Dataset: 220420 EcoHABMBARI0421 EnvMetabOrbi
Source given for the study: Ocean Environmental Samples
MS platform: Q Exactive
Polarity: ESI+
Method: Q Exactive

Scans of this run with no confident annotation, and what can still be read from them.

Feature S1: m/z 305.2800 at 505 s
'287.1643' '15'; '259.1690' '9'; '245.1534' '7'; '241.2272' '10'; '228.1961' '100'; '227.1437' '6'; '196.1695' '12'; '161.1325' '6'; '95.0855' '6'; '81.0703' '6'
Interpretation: Fragments with one fitting formula: 95.0855 C7H11+, 81.0703 C6H9+. Tentative formulas, best first: C16H37N2O3+ (51% of fragment height). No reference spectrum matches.

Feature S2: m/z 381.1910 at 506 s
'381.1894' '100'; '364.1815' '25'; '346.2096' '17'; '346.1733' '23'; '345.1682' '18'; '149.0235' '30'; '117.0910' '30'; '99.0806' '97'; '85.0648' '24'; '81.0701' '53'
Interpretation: Ion C20H29O7+, likely [M+H]+ of C20H28O7; structure open.
Peak formulas, by exact mass: m/z 381.1894 C20H29O7+ (precursor); m/z 149.0235 C8H5O3+; m/z 117.0910 C6H13O2+; m/z 99.0806 C6H11O+; m/z 85.0648 C5H9O+; m/z 81.0701 C6H9+

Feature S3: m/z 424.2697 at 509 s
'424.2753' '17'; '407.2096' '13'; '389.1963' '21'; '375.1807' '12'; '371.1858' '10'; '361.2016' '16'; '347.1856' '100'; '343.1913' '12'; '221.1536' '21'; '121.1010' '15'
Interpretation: Ion C23H38NO6+, likely [M+NH4]+ of C23H34O6; structure open.
Peak formulas, by exact mass: m/z 361.2016 C21H29O5+ loss of C2H9NO; m/z 347.1856 C20H27O5+ loss of C3H11NO; m/z 343.1913 C21H27O4+ loss of C2H11NO2; m/z 221.1536 C14H21O2+; m/z 121.1010 C9H13+

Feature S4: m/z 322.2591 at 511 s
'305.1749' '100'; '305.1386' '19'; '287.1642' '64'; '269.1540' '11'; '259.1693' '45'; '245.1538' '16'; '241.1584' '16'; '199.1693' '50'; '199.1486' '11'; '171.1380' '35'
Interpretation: The ion is C16H36NO5+. Much of the strong signal is not assigned to this ion.

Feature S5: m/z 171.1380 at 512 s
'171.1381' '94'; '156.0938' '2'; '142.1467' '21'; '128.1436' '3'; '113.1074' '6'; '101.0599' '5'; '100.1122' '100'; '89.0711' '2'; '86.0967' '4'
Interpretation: Ion C10H19O2+, likely [M+H]+ of C10H18O2; structure open. Much of the strong signal is not assigned to this ion.

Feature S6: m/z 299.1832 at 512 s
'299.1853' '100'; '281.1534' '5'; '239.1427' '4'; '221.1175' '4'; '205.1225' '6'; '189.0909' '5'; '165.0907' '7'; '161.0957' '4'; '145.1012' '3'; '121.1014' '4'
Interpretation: Fragments with one fitting formula: 145.1012 C11H13+, 121.1014 C9H13+. Formula: undetermined. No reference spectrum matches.

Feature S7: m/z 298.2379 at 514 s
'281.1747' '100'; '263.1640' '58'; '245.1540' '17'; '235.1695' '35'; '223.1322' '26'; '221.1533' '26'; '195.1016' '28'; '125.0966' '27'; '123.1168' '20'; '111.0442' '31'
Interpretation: Ion formula probably C17H32NO3+.

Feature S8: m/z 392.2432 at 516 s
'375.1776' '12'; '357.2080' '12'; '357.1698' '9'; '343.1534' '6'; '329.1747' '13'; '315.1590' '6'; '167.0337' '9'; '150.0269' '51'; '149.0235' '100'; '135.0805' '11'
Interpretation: Ion formula probably C22H34NO5+.
Peak formulas, by exact mass: m/z 329.1747 C20H25O4+ loss of C2H9NO; m/z 315.1590 C19H23O4+ loss of C3H11NO; m/z 167.0337 C8H7O4+; m/z 149.0235 C8H5O3+; m/z 135.0805 C9H11O+

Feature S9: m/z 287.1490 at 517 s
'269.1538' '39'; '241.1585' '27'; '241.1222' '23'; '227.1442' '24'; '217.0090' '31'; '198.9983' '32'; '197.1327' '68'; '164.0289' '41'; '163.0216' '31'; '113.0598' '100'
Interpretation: Ion formula probably C14H23O6+.

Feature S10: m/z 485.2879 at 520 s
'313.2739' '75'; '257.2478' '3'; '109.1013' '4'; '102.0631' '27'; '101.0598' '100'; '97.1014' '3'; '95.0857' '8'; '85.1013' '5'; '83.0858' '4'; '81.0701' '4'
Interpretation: Likely the lipid LPG 16:0 (C22H45O9P, [M+H]+).
Peak formulas, by exact mass: m/z 313.2739 C19H37O3+ loss of C3H9O6P; m/z 109.1013 C8H13+; m/z 101.0598 C5H9O2+; m/z 95.0857 C7H11+; m/z 85.1013 C6H13+; m/z 81.0701 C6H9+

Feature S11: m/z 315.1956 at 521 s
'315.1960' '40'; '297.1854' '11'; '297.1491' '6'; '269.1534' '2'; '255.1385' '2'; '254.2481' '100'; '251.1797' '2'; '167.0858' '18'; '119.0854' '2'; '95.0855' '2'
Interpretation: Ion formula probably C20H27O3+. Much of the strong signal is not assigned to this ion.

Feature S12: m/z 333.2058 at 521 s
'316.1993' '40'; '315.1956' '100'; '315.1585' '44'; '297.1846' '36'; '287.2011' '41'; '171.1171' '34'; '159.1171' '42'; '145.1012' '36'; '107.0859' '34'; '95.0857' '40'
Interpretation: Precursor loses H2O to 315.1956, 2 H2O to 297.1846, CH2O2 to 287.2011. Fragments with one fitting formula: 171.1171 C13H15+, 159.1171 C12H15+, 145.1012 C11H13+, 107.0859 C8H11+, 95.0857 C7H11+. Formula: undetermined. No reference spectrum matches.

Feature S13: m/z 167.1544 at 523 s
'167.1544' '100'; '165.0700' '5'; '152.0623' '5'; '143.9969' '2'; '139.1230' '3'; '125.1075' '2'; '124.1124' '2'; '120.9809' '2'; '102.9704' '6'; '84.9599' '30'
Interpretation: Ion formula probably C10H19N2+. The call may need more than this one scan.

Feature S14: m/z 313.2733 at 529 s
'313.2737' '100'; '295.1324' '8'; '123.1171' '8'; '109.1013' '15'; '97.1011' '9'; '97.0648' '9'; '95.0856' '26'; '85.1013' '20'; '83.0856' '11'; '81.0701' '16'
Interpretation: Likely the lipid MG 16:0 (C19H38O4, [M+H-H2O]+).
Peak formulas, by exact mass: m/z 313.2737 C19H37O3+ (precursor); m/z 123.1171 C9H15+ loss of C10H22O3; m/z 109.1013 C8H13+; m/z 97.1011 C7H13+; m/z 97.0648 C6H9O+; m/z 95.0856 C7H11+; m/z 85.1013 C6H13+; m/z 83.0856 C6H11+; m/z 81.0701 C6H9+

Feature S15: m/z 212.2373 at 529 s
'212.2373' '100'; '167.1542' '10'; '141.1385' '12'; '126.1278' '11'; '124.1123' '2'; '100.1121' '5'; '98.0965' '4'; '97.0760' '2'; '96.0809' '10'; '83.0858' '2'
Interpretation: The ion is C14H30N+.

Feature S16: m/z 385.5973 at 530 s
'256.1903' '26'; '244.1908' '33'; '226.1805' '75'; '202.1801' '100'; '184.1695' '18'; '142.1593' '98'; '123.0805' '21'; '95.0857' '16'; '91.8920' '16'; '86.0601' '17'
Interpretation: Fragments with one fitting formula: 142.1593 C9H20N+, 123.0805 C8H11O+, 95.0857 C7H11+, 86.0601 C4H8NO+. Formula: undetermined. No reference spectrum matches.

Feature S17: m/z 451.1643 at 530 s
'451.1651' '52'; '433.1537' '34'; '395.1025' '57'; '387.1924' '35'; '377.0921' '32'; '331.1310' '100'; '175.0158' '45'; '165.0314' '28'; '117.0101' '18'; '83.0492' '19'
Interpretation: Ion formula probably C19H33O8P2+.
Peak formulas, by exact mass: m/z 451.1651 C19H33O8P2+ (precursor); m/z 433.1537 C19H31O7P2+ loss of H2O; m/z 395.1025 C15H25O8P2+ loss of C4H8; m/z 377.0921 C15H23O7P2+ loss of C4H10O; m/z 175.0158 C6H8O4P+; m/z 165.0314 C5H10O4P+; m/z 83.0492 C5H7O+

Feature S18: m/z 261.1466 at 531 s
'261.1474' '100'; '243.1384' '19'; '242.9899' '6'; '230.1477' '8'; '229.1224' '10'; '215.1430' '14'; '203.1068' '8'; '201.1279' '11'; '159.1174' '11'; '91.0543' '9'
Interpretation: Ion formula probably C16H21O3+.
Peak formulas, by exact mass: m/z 261.1474 C16H21O3+ (precursor); m/z 243.1384 C16H19O2+ loss of H2O; m/z 229.1224 C15H17O2+ loss of CH4O; m/z 215.1430 C15H19O+ loss of CH2O2; m/z 203.1068 C13H15O2+ loss of C3H6O; m/z 201.1279 C14H17O+ loss of C2H4O2; m/z 159.1174 C12H15+ loss of C4H6O3; m/z 91.0543 C7H7+ loss of C9H14O3

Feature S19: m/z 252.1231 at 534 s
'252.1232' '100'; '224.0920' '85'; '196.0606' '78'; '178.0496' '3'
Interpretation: Likely CCOC(=O)c1cc(C(=O)OCC)c(C)nc1C (C13H17NO4, [M+H]+).
Peak formulas, by exact mass: m/z 252.1232 C13H18NO4+ (precursor); m/z 224.0920 C11H14NO4+ loss of C2H4; m/z 196.0606 C9H10NO4+ loss of C4H8
Possible structures for C13H17NO4 [M+H]+ (probability): 73% CCOC(=O)c1cc(C(=O)OCC)c(C)nc1C; 8% diethyl 2-ethylpyridine-3,5-dicarboxylate, CCOC(=O)c1cnc(CC)c(C(=O)OCC)c1; 19% not listed

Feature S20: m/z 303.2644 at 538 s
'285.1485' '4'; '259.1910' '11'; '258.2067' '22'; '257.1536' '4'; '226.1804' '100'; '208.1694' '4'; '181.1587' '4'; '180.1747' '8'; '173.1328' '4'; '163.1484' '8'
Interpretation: Ion formula probably C16H35N2O3+.
Peak formulas, by exact mass: m/z 258.2067 C14H28NO3+ loss of C2H7N; m/z 226.1804 C13H24NO2+ loss of C3H11NO; m/z 208.1694 C13H22NO+ loss of C3H13NO2; m/z 163.1484 C12H19+ loss of C4H16N2O3

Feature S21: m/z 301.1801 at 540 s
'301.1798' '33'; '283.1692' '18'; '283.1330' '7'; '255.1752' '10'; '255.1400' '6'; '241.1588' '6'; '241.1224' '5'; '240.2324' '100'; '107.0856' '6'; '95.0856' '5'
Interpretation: The ion is C19H25O3+. Much of the strong signal is not assigned to this ion.

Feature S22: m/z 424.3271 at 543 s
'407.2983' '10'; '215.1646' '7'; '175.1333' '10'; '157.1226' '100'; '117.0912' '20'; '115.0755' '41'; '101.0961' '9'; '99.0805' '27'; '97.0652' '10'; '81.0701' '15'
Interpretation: [M+NH4]+ of C21H42O7; best candidate, uncertain: C=CCOCC(C)OCC(C)OCC(C)OCC(C)OCC(C)OCC(C)O.
Peak formulas, by exact mass: m/z 215.1646 C12H23O3+; m/z 175.1333 C9H19O3+; m/z 157.1226 C9H17O2+; m/z 117.0912 C6H13O2+; m/z 115.0755 C6H11O2+; m/z 101.0961 C6H13O+; m/z 99.0805 C6H11O+; m/z 97.0652 C6H9O+; m/z 81.0701 C6H9+
Possible structures for C21H42O7 [M+NH4]+ (probability): 60% C=CCOCC(C)OCC(C)OCC(C)OCC(C)OCC(C)OCC(C)O; 40% not listed

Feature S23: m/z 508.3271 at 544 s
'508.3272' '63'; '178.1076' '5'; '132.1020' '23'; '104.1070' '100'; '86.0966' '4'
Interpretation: Likely CCC=CCC=CCC=CCC=CCC=CCC(=O)OCC(O)COC(OCC[N+](C)(C)C)C(=O)[O-] or a close isomer (C28H45NO7, [M+H]+).
Peak formulas, by exact mass: m/z 508.3272 C28H46NO7+ (precursor); m/z 178.1076 C7H16NO4+; m/z 132.1020 C6H14NO2+; m/z 104.1070 C5H14NO+; m/z 86.0966 C5H12N+
Possible structures for C28H45NO7 [M+H]+ (probability): 71% CCC=CCC=CCC=CCC=CCC=CCC(=O)OCC(O)COC(OCC[N+](C)(C)C)C(=O)[O-]; 29% not listed

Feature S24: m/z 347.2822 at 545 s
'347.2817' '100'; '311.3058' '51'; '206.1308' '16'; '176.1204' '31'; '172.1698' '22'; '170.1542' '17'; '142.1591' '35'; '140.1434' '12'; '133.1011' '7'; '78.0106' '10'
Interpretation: Precursor loses HCl to 311.3058. Fragments with one fitting formula: 172.1698 C10H22NO+, 170.1542 C10H20NO+, 142.1591 C9H20N+, 140.1434 C9H18N+, 133.1011 C10H13+. Formula: undetermined. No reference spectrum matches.

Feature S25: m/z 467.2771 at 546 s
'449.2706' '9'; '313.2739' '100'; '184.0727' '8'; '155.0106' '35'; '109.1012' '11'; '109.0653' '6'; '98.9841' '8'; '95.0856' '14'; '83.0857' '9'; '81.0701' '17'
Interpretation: Ion formula probably C22H44O8P+.
Peak formulas, by exact mass: m/z 313.2739 C19H37O3+ loss of C3H7O5P; m/z 155.0106 C3H8O5P+; m/z 109.1012 C8H13+; m/z 109.0653 C7H9O+; m/z 98.9841 H4O4P+; m/z 95.0856 C7H11+; m/z 83.0857 C6H11+; m/z 81.0701 C6H9+

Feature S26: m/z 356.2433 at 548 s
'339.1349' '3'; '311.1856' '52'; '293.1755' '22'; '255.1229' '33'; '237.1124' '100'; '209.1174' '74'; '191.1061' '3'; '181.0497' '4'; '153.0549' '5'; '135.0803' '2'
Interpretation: Ion C19H34NO5+, likely [M+NH4]+ of C19H30O5; structure open.
Peak formulas, by exact mass: m/z 311.1856 C17H27O5+ loss of C2H7N; m/z 293.1755 C17H25O4+ loss of C2H9NO; m/z 255.1229 C13H19O5+ loss of C6H15N; m/z 209.1174 C12H17O3+ loss of C7H17NO2; m/z 181.0497 C9H9O4+ loss of C10H25NO; m/z 153.0549 C8H9O3+

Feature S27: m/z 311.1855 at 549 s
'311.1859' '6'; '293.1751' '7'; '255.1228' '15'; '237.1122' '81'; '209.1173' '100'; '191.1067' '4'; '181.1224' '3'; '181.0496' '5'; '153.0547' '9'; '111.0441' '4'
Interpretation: Ion formula probably C17H27O5+.
Peak formulas, by exact mass: m/z 311.1859 C17H27O5+ (precursor); m/z 293.1751 C17H25O4+ loss of H2O; m/z 255.1228 C13H19O5+ loss of C4H8; m/z 237.1122 C13H17O4+ loss of C4H10O; m/z 209.1173 C12H17O3+ loss of C5H10O2; m/z 191.1067 C12H15O2+ loss of C5H12O3; m/z 181.0496 C9H9O4+ loss of C8H18O; m/z 153.0547 C8H9O3+ loss of C9H18O2

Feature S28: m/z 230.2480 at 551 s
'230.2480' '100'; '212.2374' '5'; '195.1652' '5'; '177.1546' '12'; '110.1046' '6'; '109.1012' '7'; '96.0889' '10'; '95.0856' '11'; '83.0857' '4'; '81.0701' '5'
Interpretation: The ion is C14H32NO+.

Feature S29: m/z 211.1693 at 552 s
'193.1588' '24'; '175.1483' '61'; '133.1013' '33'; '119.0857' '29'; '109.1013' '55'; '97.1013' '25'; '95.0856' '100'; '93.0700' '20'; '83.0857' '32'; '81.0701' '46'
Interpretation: Likely the lipid FA 13:1;O (C13H24O3, [M+H-H2O]+).
Peak formulas, by exact mass: m/z 193.1588 C13H21O+ loss of H2O; m/z 175.1483 C13H19+ loss of 2 H2O; m/z 133.1013 C10H13+ loss of C3H10O2; m/z 109.1013 C8H13+ loss of C5H10O2; m/z 97.1013 C7H13+ loss of C6H10O2; m/z 95.0856 C7H11+ loss of C6H12O2; m/z 93.0700 C7H9+ loss of C6H14O2; m/z 83.0857 C6H11+ loss of C7H12O2; m/z 81.0701 C6H9+ loss of C7H14O2

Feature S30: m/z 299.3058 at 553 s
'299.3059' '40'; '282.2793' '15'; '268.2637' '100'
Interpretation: [M+H]+ of C18H38N2O; a weak lead is N-[3-(methylamino)propyl]tetradecanamide, CCCCCCCCCCCCCC(=O)NCCCNC or something close to it.
Peak formulas, by exact mass: m/z 299.3059 C18H39N2O+ (precursor); m/z 282.2793 C18H36NO+ loss of NH3; m/z 268.2637 C17H34NO+ loss of CH5N
Possible structures for C18H38N2O [M+H]+ (probability): 66% N-[3-(methylamino)propyl]tetradecanamide, CCCCCCCCCCCCCC(=O)NCCCNC; 34% not listed

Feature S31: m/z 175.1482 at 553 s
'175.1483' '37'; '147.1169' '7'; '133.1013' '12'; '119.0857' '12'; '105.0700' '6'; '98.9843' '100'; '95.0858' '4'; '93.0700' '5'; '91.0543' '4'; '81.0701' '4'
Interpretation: The ion is C13H19+. May be an in-source fragment. Much of the strong signal is not assigned to this ion.

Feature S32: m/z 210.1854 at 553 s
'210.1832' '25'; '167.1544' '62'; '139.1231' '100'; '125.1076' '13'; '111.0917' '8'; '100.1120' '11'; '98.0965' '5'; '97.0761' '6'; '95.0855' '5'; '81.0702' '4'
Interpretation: Ion formula probably C13H24NO+. Much of the strong signal is not assigned to this ion.

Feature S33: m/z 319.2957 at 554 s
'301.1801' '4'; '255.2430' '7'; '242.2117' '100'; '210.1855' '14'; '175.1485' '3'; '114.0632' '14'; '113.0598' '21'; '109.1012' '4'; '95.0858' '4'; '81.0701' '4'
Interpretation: Fragments with one fitting formula: 113.0598 C6H9O2+. Tentative formulas, best first: C17H39N2O3+ (68% of fragment height). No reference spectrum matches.

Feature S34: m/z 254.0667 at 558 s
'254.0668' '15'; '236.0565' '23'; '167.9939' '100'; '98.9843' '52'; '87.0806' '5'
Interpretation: Ion C12H16NOS2+, likely [M+H]+ of C12H15NOS2; structure open. A better scan would help confirm this.
Peak formulas, by exact mass: m/z 254.0668 C12H16NOS2+ (precursor); m/z 236.0565 C12H14NS2+ loss of H2O; m/z 167.9939 C7H6NS2+ loss of C5H10O; m/z 87.0806 C5H11O+ loss of C7H5NS2
